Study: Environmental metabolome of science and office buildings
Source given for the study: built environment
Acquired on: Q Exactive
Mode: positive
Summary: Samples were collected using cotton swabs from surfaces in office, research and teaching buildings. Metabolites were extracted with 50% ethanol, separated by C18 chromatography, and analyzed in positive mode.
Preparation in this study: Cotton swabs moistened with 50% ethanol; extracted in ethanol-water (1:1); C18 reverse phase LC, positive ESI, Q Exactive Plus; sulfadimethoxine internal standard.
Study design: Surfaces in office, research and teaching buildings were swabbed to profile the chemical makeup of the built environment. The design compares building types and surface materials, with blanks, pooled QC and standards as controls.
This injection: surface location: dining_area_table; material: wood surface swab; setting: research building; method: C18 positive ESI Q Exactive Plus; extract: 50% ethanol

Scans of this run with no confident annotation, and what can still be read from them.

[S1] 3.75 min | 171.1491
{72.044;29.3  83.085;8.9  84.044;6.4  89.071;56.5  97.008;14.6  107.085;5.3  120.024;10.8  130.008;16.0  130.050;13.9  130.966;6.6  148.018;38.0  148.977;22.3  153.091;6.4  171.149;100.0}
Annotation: [M+H]+ of C9H18N2O; a weak lead is 3-Cyclohexyl-1,1-dimethylurea, CN(C)C(=O)NC1CCCCC1 or something close to it.

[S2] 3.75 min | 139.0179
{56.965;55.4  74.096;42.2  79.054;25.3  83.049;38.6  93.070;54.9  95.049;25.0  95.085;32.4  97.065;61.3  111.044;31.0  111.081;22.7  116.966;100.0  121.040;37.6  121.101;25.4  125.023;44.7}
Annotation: Unknown.

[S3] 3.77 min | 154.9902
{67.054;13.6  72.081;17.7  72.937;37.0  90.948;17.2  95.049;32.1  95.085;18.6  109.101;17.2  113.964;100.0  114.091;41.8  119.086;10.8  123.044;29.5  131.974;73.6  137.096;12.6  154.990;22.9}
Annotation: Reads as iron adduct ion (FeC4H7N2O+).

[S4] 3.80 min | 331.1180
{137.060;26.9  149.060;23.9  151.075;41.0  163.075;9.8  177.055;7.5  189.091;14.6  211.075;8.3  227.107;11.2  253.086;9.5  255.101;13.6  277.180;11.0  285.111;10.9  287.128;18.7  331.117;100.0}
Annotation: Likely formula C18H18O6 ([M+H]+, ion C18H19O6+).
Assigned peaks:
  331.117 C18H19O6+ (precursor)
  287.128 C17H19O4+ (CO2 lost)
  285.111 C17H17O4+ (CH2O2 lost)
  255.101 C16H15O3+ (C2H4O3 lost)
  253.086 C16H13O3+ (C2H6O3 lost)
  227.107 C15H15O2+ (C3H4O4 lost)
  211.075 C14H11O2+ (C4H8O4 lost)
  189.091 C12H13O2+ (C6H6O4 lost)
  177.055 C10H9O3+ (C8H10O3 lost)
  163.075 C10H11O2+ (C8H8O4 lost)
  151.075 C9H11O2+ (C9H8O4 lost)
  149.060 C9H9O2+ (C9H10O4 lost)
  137.060 C8H9O2+ (C10H10O4 lost)

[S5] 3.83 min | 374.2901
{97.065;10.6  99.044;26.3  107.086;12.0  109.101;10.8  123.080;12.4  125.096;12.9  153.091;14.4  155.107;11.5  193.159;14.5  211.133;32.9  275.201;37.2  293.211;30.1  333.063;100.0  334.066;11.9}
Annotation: Likely formula C20H36O5 ([M+NH4]+, ion C20H40NO5+). A better scan would help confirm this.
Assigned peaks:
  293.211 C18H29O3+ (C2H11NO2 lost)
  275.201 C18H27O2+ (C2H13NO3 lost)
  193.159 C13H21O+ (C7H19NO4 lost)
  155.107 C9H15O2+
  153.091 C9H13O2+
  125.096 C8H13O+
  123.080 C8H11O+
  109.101 C8H13+
  107.086 C8H11+
  99.044 C5H7O2+
  97.065 C6H9O+

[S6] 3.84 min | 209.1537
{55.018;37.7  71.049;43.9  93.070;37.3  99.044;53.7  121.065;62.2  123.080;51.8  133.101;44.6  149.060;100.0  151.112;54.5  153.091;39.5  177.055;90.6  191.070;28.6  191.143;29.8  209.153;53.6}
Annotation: The ion is C13H21O2+. May be an in-source fragment.
Assigned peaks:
  209.153 C13H21O2+ (precursor)
  191.143 C13H19O+ (H2O lost)
  153.091 C9H13O2+ (C4H8 lost)
  151.112 C10H15O+ (C3H6O lost)
  133.101 C10H13+ (C3H8O2 lost)
  123.080 C8H11O+ (C5H10O lost)
  121.065 C8H9O+ (C5H12O lost)
  99.044 C5H7O2+ (C8H14 lost)
  93.070 C7H9+ (C6H12O2 lost)
  71.049 C4H7O+ (C9H14O lost)
  55.018 C3H3O+ (C10H18O lost)

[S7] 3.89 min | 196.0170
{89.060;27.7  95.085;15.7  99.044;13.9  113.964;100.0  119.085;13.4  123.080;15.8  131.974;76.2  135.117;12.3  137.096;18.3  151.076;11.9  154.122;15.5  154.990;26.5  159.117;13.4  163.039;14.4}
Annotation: Reads as iron adduct ion (FeC6H10N3O+).

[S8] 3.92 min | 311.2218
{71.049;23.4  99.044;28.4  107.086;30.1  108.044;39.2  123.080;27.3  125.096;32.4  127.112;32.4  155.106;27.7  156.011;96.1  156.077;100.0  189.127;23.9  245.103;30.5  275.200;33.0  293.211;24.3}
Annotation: The ion is C18H31O4+. A better scan would help confirm this.
Assigned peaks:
  293.211 C18H29O3+ (H2O lost)
  275.200 C18H27O2+ (2 H2O lost)
  155.106 C9H15O2+ (C9H16O2 lost)
  127.112 C8H15O+ (C10H16O3 lost)
  125.096 C8H13O+ (C10H18O3 lost)
  123.080 C8H11O+ (C10H20O3 lost)
  107.086 C8H11+
  99.044 C5H7O2+
  71.049 C4H7O+

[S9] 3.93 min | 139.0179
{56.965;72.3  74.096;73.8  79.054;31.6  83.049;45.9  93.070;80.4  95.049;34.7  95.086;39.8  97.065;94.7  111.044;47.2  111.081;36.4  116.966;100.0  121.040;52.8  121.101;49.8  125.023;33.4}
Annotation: No confident match or formula.

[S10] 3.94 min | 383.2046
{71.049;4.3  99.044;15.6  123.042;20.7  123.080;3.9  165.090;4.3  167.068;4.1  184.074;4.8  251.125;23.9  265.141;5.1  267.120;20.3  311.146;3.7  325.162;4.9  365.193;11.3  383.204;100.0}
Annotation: Best ion formula, uncertain: C18H32NaO7+. Another ion of the same compound would help confirm this.
Assigned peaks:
  383.204 C18H32NaO7+ (precursor)
  365.193 C18H30NaO6+ (H2O lost)
  325.162 C15H26NaO6+ (C3H6O lost)
  311.146 C14H24NaO6+ (C4H8O lost)
  267.120 C12H20NaO5+ (C6H12O2 lost)
  265.141 C13H22NaO4+ (C5H10O3 lost)
  251.125 C12H20NaO4+ (C6H12O3 lost)
  184.074 C9H12O4+•
  167.068 C7H12NaO3+
  165.090 C10H13O2+
  123.080 C8H11O+
  123.042 C5H8NaO2+
  99.044 C5H7O2+
  71.049 C4H7O+

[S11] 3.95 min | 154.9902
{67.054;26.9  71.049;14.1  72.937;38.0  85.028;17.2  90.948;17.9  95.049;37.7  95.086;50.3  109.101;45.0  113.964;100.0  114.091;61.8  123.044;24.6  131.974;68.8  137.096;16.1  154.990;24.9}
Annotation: Reads as iron adduct ion (FeC4H7N2O+). A better scan would help confirm this.

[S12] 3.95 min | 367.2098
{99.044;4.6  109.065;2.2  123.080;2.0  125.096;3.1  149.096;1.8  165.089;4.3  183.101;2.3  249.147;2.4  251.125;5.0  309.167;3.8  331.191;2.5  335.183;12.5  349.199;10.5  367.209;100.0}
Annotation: Likely formula C18H32O6 ([M+Na]+, ion C18H32NaO6+). A better scan would help confirm this.
Structure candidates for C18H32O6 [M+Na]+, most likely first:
  delta14-9-PhytoF, CCC(O)C=CC(O)C1CC(O)C(CCCCCCCC(=O)O)O1 (7%)
  delta10-13-PhytoF, CCC1OC(C(O)C=CC(O)CCCCCCCC(=O)O)CC1O (4%)
  FA 18:2+4O, CCC(O)C1CC(O)C(C=CC(O)CCCCCCCC(=O)O)O1 (3%)
  delta14-10-PhytoF, CCC(O)C=CC1OC(C(O)CCCCCCCC(=O)O)CC1O (3%)
  not listed (83%)
Assigned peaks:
  367.209 C18H32NaO6+ (precursor)
  349.199 C18H30NaO5+ (H2O lost)
  335.183 C17H28NaO5+ (CH4O lost)
  309.167 C15H26NaO5+ (C3H6O lost)
  251.125 C12H20NaO4+ (C6H12O2 lost)
  249.147 C15H21O3+ (C3H11NaO3 lost)
  183.101 C10H15O3+ (C8H17NaO3 lost)
  165.089 C8H14NaO2+
  149.096 C10H13O+
  125.096 C8H13O+
  123.080 C8H11O+
  109.065 C7H9O+
  99.044 C5H7O2+

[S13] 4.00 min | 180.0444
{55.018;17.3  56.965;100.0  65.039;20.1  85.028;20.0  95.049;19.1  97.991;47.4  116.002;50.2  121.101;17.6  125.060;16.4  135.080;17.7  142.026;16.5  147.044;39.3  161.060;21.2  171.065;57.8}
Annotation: Low-mass fragments fit 85.028 C4H5O2+, 55.018 C3H3O+.

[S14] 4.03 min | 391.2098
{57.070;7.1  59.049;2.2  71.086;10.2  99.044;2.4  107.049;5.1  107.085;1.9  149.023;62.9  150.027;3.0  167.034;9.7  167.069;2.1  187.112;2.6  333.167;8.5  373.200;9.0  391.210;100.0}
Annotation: Best ion formula, uncertain: C20H32NaO6+.
Assigned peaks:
  391.210 C20H32NaO6+ (precursor)
  333.167 C17H26NaO5+ (C3H6O lost)
  187.112 C13H15O+
  167.034 C8H7O4+
  149.023 C8H5O3+
  107.049 C7H7O+
  71.086 C5H11+
  57.070 C4H9+

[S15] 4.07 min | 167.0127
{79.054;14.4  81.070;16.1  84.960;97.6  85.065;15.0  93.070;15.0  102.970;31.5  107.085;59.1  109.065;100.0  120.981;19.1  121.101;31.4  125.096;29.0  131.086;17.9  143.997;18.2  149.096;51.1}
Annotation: Reads as calcium adduct ion (CaC5H7N2O2+).

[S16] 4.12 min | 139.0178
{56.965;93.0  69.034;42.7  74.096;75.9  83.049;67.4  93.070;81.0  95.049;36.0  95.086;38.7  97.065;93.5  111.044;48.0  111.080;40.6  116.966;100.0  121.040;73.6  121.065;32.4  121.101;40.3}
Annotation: Unassigned.

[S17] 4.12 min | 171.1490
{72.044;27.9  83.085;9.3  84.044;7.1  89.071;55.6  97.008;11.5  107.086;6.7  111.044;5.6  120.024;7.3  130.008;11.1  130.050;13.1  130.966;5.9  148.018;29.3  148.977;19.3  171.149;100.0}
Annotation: [M+H]+ of C9H18N2O; a weak lead is 3-Cyclohexyl-1,1-dimethylurea, CN(C)C(=O)NC1CCCCC1 or something close to it.
Structure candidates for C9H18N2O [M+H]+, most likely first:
  3-Cyclohexyl-1,1-dimethylurea, CN(C)C(=O)NC1CCCCC1 (47%)
  not listed (53%)
Assigned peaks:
  171.149 C9H19N2O+ (precursor)
  107.086 C8H11+ (CH8N2O lost)
  89.071 C3H9N2O+ (C6H10 lost)
  84.044 C4H6NO+ (C5H13N lost)
  83.085 C6H11+ (C3H8N2O lost)
  72.044 C3H6NO+ (C6H13N lost)

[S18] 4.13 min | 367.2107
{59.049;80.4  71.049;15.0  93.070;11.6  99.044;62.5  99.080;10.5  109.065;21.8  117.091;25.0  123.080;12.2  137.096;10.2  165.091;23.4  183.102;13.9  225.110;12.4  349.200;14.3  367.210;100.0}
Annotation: Likely formula C20H30O6 ([M+H]+, ion C20H31O6+). A better scan would help confirm this.
Assigned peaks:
  367.210 C20H31O6+ (precursor)
  349.200 C20H29O5+ (H2O lost)
  183.102 C10H15O3+ (C10H16O3 lost)
  165.091 C10H13O2+
  137.096 C9H13O+
  123.080 C8H11O+
  117.091 C6H13O2+
  109.065 C7H9O+
  99.080 C6H11O+
  99.044 C5H7O2+
  93.070 C7H9+
  71.049 C4H7O+
  59.049 C3H7O+

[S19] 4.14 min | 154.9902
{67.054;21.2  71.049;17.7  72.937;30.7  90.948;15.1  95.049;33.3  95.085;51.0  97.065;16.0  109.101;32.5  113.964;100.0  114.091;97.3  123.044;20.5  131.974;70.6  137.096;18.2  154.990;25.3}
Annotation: Reads as iron adduct ion (FeC4H7N2O+). A better scan would help confirm this.

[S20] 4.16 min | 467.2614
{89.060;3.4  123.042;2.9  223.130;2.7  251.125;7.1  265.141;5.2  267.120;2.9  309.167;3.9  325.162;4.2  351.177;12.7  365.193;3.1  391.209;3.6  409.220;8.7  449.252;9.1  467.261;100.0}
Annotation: Likely formula C23H40O8 ([M+Na]+, ion C23H40NaO8+). A better scan would help confirm this.
Assigned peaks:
  467.261 C23H40NaO8+ (precursor)
  449.252 C23H38NaO7+ (H2O lost)
  409.220 C20H34NaO7+ (C3H6O lost)
  391.209 C20H32NaO6+ (C3H8O2 lost)
  365.193 C18H30NaO6+ (C5H10O2 lost)
  351.177 C17H28NaO6+ (C6H12O2 lost)
  325.162 C15H26NaO6+ (C8H14O2 lost)
  309.167 C15H26NaO5+ (C8H14O3 lost)
  267.120 C12H20NaO5+
  265.141 C13H22NaO4+
  251.125 C12H20NaO4+
  223.130 C11H20NaO3+
  123.042 C5H8NaO2+
  89.060 C4H9O2+

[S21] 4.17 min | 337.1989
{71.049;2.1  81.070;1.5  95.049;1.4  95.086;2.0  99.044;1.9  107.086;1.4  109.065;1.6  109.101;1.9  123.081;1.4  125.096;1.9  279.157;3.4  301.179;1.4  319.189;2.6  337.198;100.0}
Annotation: Mass differences fit H2O to 319.189. Low-mass fragments fit 125.096 C8H13O+, 123.081 C8H11O+, 109.101 C8H13+, 109.065 C7H9O+, 107.086 C8H11+, 99.044 C5H7O2+, 95.086 C7H11+, 95.049 C6H7O+, 81.070 C6H9+, 71.049 C4H7O+.

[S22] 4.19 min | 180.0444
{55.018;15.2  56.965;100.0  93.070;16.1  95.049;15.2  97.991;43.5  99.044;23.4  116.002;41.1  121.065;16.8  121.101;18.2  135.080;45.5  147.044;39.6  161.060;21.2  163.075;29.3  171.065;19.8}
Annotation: Low-mass fragments fit 55.018 C3H3O+.

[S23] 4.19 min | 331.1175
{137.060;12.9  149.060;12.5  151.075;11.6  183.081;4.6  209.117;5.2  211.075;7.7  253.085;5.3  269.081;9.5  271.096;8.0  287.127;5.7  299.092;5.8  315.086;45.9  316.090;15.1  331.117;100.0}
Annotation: Likely formula C18H18O6 ([M+H]+, ion C18H19O6+).
Assigned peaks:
  331.117 C18H19O6+ (precursor)
  315.086 C17H15O6+ (CH4 lost)
  299.092 C17H15O5+ (CH4O lost)
  287.127 C17H19O4+ (CO2 lost)
  271.096 C16H15O4+ (C2H4O2 lost)
  269.081 C16H13O4+ (C2H6O2 lost)
  253.085 C16H13O3+ (C2H6O3 lost)
  211.075 C14H11O2+ (C4H8O4 lost)
  183.081 C13H11O+ (C5H8O5 lost)
  151.075 C9H11O2+ (C9H8O4 lost)
  149.060 C9H9O2+ (C9H10O4 lost)
  137.060 C8H9O2+ (C10H10O4 lost)

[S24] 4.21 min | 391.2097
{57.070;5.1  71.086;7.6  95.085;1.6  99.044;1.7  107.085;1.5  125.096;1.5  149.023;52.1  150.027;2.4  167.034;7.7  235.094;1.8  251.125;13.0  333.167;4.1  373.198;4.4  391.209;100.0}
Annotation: Likely formula C20H32O6 ([M+Na]+, ion C20H32NaO6+).
Assigned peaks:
  391.209 C20H32NaO6+ (precursor)
  373.198 C20H30NaO5+ (H2O lost)
  333.167 C17H26NaO5+ (C3H6O lost)
  251.125 C12H20NaO4+ (C8H12O2 lost)
  167.034 C8H7O4+
  149.023 C8H5O3+
  71.086 C5H11+
  57.070 C4H9+

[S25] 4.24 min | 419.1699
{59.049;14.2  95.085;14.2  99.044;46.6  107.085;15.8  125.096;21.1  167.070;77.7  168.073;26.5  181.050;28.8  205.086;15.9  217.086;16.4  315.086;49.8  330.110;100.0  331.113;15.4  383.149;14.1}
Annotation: [M+H]+ of C22H26O8; best candidate, uncertain: syringaresinol, COc1cc(C2OCC3C(c4cc(OC)c(O)c(OC)c4)OCC23)cc(OC)c1O.
Structure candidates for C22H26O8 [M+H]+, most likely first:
  syringaresinol, COc1cc(C2OCC3C(c4cc(OC)c(O)c(OC)c4)OCC23)cc(OC)c1O (60%)
  COc1cc(O)cc(OC)c1C1OCC2C(c3c(OC)cc(O)cc3OC)OCC12 (3%)
  not listed (37%)
Assigned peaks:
  383.149 C22H23O6+ (2 H2O lost)
  330.110 C18H18O6+•
  315.086 C17H15O6+ (C5H12O2 lost)
  217.086 C13H13O3+
  205.086 C12H13O3+
  181.050 C9H9O4+
  167.070 C9H11O3+
  125.096 C8H13O+
  107.085 C8H11+
  99.044 C5H7O2+
  95.085 C7H11+
  59.049 C3H7O+

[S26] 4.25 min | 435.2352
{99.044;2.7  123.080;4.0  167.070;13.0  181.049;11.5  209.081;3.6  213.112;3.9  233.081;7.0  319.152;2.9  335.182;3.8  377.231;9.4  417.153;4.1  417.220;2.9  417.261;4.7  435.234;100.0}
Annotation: Best ion formula, uncertain: C22H36NaO7+.
Assigned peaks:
  435.234 C22H36NaO7+ (precursor)
  377.231 C20H34NaO5+ (C2H2O2 lost)
  335.182 C17H28NaO5+ (C5H8O2 lost)
  319.152 C16H24NaO5+ (C6H12O2 lost)
  233.081 C13H13O4+
  213.112 C11H17O4+
  209.081 C11H13O4+
  181.049 C9H9O4+
  167.070 C9H11O3+
  123.080 C8H11O+
  99.044 C5H7O2+

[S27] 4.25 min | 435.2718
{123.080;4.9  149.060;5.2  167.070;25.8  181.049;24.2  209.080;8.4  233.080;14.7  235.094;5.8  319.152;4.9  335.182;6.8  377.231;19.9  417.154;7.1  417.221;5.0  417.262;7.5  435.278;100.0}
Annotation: Best ion formula, uncertain: C23H40NaO6+. Another ion of the same compound would help confirm this.
Assigned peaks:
  377.231 C20H34NaO5+ (C3H6O lost)
  335.182 C17H28NaO5+ (C6H12O lost)
  319.152 C16H24NaO5+ (C7H16O lost)
  235.094 C11H16NaO4+
  209.080 C11H13O4+
  181.049 C9H9O4+
  167.070 C9H11O3+
  149.060 C9H9O2+
  123.080 C8H11O+

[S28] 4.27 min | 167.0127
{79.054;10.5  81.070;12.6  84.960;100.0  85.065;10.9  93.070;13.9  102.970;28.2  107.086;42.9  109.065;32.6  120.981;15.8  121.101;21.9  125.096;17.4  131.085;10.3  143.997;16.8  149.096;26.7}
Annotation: Likely inorganic or metal-containing ion. A better scan would help confirm this.

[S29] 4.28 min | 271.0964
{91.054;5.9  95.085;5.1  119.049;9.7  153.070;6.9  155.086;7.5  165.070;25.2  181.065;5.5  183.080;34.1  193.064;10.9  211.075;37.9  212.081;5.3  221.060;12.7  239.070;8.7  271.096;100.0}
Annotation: [M+H]+ of C16H14O4; a weak lead is COc1cc(C=Cc2ccc(O)c(C=O)c2)ccc1O or something close to it. Likely class: Stilbenes.
Structure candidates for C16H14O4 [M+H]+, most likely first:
  COc1cc(C=Cc2ccc(O)c(C=O)c2)ccc1O (12%)
  COc1cc(C=Cc2ccc(O)cc2)cc(C=O)c1O (in silico) (5%)
  not listed (83%)
Assigned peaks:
  271.096 C16H15O4+ (precursor)
  239.070 C15H11O3+ (CH4O lost)
  221.060 C15H9O2+ (CH6O2 lost)
  211.075 C14H11O2+ (C2H4O2 lost)
  193.064 C14H9O+ (C2H6O3 lost)
  183.080 C13H11O+ (C3H4O3 lost)
  181.065 C13H9O+ (C3H6O3 lost)
  165.070 C13H9+ (C3H6O4 lost)
  155.086 C12H11+ (C4H4O4 lost)
  153.070 C12H9+ (C4H6O4 lost)
  119.049 C8H7O+ (C8H8O3 lost)
  91.054 C7H7+ (C9H8O4 lost)
